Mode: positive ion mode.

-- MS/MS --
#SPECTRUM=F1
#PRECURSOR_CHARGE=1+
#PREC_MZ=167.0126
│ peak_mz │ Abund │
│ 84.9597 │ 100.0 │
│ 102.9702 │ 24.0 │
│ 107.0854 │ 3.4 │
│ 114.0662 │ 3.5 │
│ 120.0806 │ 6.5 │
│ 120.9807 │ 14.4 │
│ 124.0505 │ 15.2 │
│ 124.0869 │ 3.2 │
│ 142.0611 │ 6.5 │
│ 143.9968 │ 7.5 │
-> Likely inorganic or metal-containing ion. This scan alone may not settle the call. (p = 0.78). Retention time: 319 s.

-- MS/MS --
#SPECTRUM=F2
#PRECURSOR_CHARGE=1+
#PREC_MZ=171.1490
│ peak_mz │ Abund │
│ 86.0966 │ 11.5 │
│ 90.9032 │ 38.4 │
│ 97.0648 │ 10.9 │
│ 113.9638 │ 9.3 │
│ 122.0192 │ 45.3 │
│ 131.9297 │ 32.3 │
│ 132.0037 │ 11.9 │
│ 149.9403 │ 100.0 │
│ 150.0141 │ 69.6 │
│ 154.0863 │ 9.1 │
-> The ion is C9H19N2O+. This scan alone may not settle the call. Much of the strong signal is not assigned to this ion. Retention time: 337 s.

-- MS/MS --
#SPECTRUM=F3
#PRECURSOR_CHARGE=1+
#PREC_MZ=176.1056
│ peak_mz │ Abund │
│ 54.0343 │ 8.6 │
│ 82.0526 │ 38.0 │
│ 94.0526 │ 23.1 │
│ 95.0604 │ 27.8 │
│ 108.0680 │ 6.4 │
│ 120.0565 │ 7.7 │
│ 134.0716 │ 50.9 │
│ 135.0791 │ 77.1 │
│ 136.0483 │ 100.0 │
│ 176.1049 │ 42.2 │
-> Best ion formula, uncertain: C11H14NO+. The call may need more than this one scan. Retention time: 653 s.

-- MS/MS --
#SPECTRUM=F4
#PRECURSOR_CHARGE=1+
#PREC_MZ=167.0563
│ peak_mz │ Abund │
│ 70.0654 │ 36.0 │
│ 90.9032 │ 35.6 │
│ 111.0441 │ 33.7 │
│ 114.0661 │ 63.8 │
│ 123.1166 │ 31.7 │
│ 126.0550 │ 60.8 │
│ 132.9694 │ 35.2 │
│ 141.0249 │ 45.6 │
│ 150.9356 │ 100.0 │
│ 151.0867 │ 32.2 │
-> Best ion formula, uncertain: C6H7N4O2+. This scan alone may not settle the call. Much of the strong signal is not assigned to this ion. Retention time: 749 s.

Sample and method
Instrument: Q Exactive
Run details: method: C18 RP-UHPLC, positive mode, Q Exactive; run type: blank
Title: IIN - Seed Urine Data
